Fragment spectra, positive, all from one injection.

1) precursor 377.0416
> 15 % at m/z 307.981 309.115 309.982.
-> Reads as inorganic or metal-containing ion. Elutes at 54.3 min. Energy setting: 35.

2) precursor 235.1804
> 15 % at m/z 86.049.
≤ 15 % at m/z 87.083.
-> Best ion formula, uncertain: C14H23N2O+. This scan alone may not settle the call. Much of the strong signal is not assigned to this ion. Elutes at 54.4 min. Energy setting: 35.

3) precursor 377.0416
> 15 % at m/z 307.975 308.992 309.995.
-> Reads as inorganic or metal-containing ion. This scan alone may not settle the call. Elutes at 54.4 min. Energy setting: 35.

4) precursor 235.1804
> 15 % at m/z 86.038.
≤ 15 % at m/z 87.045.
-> Best ion formula, uncertain: C14H23N2O+. This scan alone may not settle the call. Much of the strong signal is not assigned to this ion. Elutes at 54.4 min. Energy setting: 35.

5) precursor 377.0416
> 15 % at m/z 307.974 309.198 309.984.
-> Reads as inorganic or metal-containing ion. This scan alone may not settle the call. Elutes at 54.4 min. Energy setting: 35.

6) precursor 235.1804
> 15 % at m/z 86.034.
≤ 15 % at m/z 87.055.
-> Best ion formula, uncertain: C14H23N2O+. This scan alone may not settle the call. Much of the strong signal is not assigned to this ion. Elutes at 54.4 min. Energy setting: 35.

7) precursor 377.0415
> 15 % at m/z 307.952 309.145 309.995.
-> Reads as inorganic or metal-containing ion. This scan alone may not settle the call. Elutes at 54.4 min. Energy setting: 35.

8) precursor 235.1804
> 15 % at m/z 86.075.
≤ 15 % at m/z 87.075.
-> Best ion formula, uncertain: C14H23N2O+. This scan alone may not settle the call. Much of the strong signal is not assigned to this ion. Elutes at 54.4 min. Energy setting: 35.

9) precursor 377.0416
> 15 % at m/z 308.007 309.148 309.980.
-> Reads as inorganic or metal-containing ion. This scan alone may not settle the call. Elutes at 54.5 min. Energy setting: 35.

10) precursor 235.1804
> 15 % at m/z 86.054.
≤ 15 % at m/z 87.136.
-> Best ion formula, uncertain: C14H23N2O+. This scan alone may not settle the call. Much of the strong signal is not assigned to this ion. Elutes at 54.5 min. Energy setting: 35.

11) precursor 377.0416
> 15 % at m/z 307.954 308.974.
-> Reads as inorganic or metal-containing ion. This scan alone may not settle the call. Elutes at 54.5 min. Energy setting: 35.

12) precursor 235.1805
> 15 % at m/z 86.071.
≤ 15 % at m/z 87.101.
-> Best ion formula, uncertain: C14H23N2O+. Elutes at 54.5 min. Energy setting: 35.

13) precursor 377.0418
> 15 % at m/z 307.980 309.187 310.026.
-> Reads as inorganic or metal-containing ion. This scan alone may not settle the call. Elutes at 54.5 min. Energy setting: 35.

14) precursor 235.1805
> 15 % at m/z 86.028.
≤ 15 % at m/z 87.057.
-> Best ion formula, uncertain: C14H23N2O+. Much of the strong signal is not assigned to this ion. Elutes at 54.5 min. Energy setting: 35.

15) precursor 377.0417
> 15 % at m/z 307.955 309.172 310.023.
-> Reads as inorganic or metal-containing ion. This scan alone may not settle the call. Elutes at 54.5 min. Energy setting: 35.

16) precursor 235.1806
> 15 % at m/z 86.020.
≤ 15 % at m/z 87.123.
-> Best ion formula, uncertain: C14H23N2O+. Much of the strong signal is not assigned to this ion. Elutes at 54.6 min. Energy setting: 35.

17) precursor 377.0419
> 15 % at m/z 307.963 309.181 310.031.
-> Reads as inorganic or metal-containing ion. This scan alone may not settle the call. Elutes at 54.6 min. Energy setting: 35.

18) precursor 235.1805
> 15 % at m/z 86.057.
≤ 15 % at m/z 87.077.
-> Best ion formula, uncertain: C14H23N2O+. This scan alone may not settle the call. Much of the strong signal is not assigned to this ion. Elutes at 54.6 min. Energy setting: 35.

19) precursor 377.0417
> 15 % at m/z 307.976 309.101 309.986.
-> Reads as inorganic or metal-containing ion. This scan alone may not settle the call. Elutes at 54.6 min. Energy setting: 35.

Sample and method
Listed for the study as a whole: Jatropha curcas, blank sample
MS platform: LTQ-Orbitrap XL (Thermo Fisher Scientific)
This injection: tissue: fruit; dev stage: stage 2; organism: Jatropha curcas
Data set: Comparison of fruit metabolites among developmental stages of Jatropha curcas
